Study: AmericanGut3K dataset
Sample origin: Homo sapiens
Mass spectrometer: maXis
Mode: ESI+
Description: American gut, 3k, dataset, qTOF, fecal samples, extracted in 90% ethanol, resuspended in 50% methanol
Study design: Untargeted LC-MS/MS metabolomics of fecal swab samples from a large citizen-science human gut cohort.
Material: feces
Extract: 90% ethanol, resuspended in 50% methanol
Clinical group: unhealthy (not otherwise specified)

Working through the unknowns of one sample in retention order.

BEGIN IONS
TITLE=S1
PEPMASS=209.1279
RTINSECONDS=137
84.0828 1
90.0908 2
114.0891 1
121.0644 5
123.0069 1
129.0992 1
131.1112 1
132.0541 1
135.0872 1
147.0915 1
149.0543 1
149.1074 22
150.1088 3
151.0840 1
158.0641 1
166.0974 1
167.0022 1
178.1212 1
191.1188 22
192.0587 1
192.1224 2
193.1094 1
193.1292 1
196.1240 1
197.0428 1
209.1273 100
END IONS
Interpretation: The ion is C11H17N2O2+. A better scan would help confirm this. (p = 0.97).
Peak formulas, by exact mass: 90.0908 C4H12NO+; 121.0644 C8H9O+; 147.0915 C9H11N2+; 149.1074 C9H13N2+; 209.1273 C11H17N2O2+ (precursor)

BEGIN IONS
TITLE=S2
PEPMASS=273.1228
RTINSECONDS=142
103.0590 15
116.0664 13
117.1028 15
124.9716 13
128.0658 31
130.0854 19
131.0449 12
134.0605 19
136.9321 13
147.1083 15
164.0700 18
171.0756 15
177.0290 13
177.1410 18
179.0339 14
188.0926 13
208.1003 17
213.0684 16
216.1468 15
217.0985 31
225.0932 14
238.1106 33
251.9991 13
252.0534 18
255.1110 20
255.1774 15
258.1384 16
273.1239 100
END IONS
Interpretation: Tentative composition C15H17N2O3+.

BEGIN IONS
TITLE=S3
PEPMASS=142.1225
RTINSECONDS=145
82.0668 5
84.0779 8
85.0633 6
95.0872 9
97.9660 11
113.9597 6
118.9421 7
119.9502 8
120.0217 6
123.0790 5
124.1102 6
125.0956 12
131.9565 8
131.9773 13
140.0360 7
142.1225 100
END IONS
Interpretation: Tentative composition C8H16NO+.

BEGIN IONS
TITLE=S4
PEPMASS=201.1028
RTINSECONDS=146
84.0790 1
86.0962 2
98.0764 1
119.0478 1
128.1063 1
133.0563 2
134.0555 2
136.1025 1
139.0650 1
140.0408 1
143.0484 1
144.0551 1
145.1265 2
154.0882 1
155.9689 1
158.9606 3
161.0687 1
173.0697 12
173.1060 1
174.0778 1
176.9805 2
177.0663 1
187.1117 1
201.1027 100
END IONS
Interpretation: Tentative composition C12H13N2O+. Possibly formed in the source.

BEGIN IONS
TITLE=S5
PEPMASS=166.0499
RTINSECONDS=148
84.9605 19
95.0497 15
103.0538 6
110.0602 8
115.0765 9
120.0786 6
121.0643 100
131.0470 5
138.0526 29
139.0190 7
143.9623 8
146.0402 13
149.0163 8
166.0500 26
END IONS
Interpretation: Tentative composition C8H8NO3+. Much of the strong signal is not assigned to this ion.

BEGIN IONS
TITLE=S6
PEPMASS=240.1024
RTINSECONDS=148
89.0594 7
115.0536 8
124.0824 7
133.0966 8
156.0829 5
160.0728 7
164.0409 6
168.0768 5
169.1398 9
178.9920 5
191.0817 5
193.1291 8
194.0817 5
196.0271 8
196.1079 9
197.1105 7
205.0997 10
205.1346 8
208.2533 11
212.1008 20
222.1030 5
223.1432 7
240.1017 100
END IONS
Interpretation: Small ions: 115.0536 C9H7+, 89.0594 C4H9O2+. Possible markers: 89.0594 (polyethylene glycol unit).

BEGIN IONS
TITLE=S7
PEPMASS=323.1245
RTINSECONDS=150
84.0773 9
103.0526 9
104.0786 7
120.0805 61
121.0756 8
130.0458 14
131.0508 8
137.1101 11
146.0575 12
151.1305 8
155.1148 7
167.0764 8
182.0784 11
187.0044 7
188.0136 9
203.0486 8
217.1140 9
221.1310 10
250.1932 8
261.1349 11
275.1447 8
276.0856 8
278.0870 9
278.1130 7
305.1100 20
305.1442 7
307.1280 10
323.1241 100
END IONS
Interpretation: Small ions: 121.0756 C7H9N2+, 120.0805 C8H10N+. Possible markers: 120.0805 (phenylalanine immonium).

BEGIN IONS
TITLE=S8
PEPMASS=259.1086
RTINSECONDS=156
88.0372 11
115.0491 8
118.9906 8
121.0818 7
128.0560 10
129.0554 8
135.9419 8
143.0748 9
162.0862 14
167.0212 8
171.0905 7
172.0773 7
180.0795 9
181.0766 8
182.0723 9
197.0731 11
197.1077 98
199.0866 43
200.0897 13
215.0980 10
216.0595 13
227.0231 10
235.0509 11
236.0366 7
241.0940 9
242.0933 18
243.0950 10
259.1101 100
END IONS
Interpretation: Precursor loses C2H4O2 to 199.0866. Ranked ion formulas (unconfirmed): C14H15N2O3+, score 0.59. The first would be C14H14N2O3 as [M+H]+. If C14H15N2O3+: main product ions: 199.0866 C12H11N2O+, 197.1077 C13H13N2+, 181.0766 C12H9N2+, 180.0795 C13H10N+, 171.0905 C11H11N2+, 115.0491 C4H7N2O2+.

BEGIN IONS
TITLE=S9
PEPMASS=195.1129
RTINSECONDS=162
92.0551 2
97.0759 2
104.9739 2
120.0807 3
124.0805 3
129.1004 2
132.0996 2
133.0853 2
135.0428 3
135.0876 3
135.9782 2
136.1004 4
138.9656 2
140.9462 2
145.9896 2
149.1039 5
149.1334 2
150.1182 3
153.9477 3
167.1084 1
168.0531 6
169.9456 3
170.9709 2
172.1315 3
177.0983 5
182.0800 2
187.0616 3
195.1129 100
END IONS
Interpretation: Tentative composition C10H15N2O2+.

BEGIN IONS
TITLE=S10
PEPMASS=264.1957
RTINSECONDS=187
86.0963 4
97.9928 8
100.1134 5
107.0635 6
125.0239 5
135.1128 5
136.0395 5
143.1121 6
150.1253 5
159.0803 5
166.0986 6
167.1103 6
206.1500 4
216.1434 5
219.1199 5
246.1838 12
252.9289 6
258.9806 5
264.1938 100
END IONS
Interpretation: Tentative composition C16H26NO2+.

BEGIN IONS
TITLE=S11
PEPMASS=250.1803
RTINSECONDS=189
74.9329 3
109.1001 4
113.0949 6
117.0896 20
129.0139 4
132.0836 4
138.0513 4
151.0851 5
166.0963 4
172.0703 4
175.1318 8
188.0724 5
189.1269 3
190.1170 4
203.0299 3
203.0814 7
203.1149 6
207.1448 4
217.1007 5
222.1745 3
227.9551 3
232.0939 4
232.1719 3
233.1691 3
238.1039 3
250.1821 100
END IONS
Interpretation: Small ions: 109.1001 C8H13+.

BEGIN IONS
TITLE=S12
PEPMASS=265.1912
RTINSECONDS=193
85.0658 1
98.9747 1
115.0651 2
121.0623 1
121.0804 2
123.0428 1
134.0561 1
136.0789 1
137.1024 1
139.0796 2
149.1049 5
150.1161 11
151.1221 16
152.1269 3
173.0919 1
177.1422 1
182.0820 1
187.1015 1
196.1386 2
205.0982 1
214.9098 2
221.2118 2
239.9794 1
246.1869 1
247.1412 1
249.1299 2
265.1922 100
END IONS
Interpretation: Tentative composition C15H25N2O2+.

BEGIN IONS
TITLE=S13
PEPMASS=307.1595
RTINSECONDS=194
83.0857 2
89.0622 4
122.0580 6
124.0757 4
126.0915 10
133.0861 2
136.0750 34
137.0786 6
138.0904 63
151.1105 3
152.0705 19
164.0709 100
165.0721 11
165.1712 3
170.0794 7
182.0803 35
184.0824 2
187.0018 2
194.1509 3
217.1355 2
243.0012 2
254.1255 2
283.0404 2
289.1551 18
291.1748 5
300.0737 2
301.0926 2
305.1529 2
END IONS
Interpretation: Small ions: 126.0915 C7H12NO+.

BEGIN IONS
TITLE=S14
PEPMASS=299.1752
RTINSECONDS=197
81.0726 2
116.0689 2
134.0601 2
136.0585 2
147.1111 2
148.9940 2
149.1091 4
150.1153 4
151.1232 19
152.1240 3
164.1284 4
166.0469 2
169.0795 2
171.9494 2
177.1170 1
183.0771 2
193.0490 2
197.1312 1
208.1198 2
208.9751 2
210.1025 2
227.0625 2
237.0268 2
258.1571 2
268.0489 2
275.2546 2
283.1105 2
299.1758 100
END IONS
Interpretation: Tentative composition C18H23N2O2+. (p = 0.66).
Peak formulas, by exact mass: 134.0601 C8H8NO+; 150.1153 C9H14N2+•; 151.1232 C9H15N2+; 197.1312 C15H17+; 299.1758 C18H23N2O2+ (precursor)

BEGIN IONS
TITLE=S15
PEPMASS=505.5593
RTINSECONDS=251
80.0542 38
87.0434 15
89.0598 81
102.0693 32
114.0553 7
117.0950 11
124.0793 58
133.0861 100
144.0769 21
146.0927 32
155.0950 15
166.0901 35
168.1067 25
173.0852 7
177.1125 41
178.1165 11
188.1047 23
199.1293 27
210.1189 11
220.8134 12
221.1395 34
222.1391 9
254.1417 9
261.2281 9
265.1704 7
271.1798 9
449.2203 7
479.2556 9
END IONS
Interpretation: Small ions: 114.0553 C5H8NO2+, 89.0598 C4H9O2+, 87.0434 C4H7O2+. Possible markers: 89.0598 (polyethylene glycol unit).

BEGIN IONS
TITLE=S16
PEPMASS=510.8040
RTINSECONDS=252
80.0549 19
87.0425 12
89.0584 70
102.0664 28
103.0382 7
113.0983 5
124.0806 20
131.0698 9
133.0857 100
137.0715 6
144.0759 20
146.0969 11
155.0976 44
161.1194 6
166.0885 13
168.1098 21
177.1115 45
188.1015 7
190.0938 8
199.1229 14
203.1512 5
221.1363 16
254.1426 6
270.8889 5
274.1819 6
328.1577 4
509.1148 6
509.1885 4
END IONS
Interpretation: Small ions: 146.0969 C10H12N+, 144.0759 C5H10N3O2+, 103.0382 C4H7O3+.

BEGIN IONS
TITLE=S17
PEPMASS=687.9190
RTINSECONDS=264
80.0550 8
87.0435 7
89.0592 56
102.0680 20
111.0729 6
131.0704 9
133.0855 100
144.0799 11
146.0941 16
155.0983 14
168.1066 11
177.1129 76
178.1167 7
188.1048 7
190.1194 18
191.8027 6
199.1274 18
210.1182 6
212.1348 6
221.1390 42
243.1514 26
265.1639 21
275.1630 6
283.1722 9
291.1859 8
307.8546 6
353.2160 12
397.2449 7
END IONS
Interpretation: Small ions: 144.0799 C10H10N+, 131.0704 C6H11O3+, 89.0592 C4H9O2+, 87.0435 C4H7O2+. Possible markers: 89.0592 (polyethylene glycol unit).

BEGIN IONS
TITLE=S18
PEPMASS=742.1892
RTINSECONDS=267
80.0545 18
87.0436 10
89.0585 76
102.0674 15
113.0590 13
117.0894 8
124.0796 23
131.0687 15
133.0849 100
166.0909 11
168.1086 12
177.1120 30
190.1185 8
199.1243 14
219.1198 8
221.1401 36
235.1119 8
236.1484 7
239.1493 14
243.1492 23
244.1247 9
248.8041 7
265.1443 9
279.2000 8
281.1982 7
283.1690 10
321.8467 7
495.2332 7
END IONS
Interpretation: Small ions: 87.0436 C4H7O2+.

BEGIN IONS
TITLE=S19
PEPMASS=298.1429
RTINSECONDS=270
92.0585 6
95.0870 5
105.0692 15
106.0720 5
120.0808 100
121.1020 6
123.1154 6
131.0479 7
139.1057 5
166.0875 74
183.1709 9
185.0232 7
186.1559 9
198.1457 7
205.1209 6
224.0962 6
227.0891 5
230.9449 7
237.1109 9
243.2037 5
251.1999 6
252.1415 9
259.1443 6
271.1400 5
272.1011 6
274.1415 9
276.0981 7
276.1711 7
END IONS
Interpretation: Tentatively 3-phenyl-2-(3-phenylpropanoylamino)propanoic acid, O=C(CCc1ccccc1)NC(Cc1ccccc1)C(=O)O (C18H19NO3, [M+H]+). Class: Carboxylic acids and derivatives. (p = 0.51).
Structure candidates for C18H19NO3 [M+H]+, most likely first: 3-phenyl-2-(3-phenylpropanoylamino)propanoic acid, O=C(CCc1ccccc1)NC(Cc1ccccc1)C(=O)O, p=0.51; 2-[[2-(4-methylphenyl)acetyl]amino]-3-phenylpropanoic acid, Cc1ccc(CC(=O)NC(Cc2ccccc2)C(=O)O)cc1, p=0.12; something else, p=0.37
Peak formulas, by exact mass: 105.0692 C8H9+; 120.0808 C8H10N+; 131.0479 C9H7O+; 205.1209 C13H17O2+
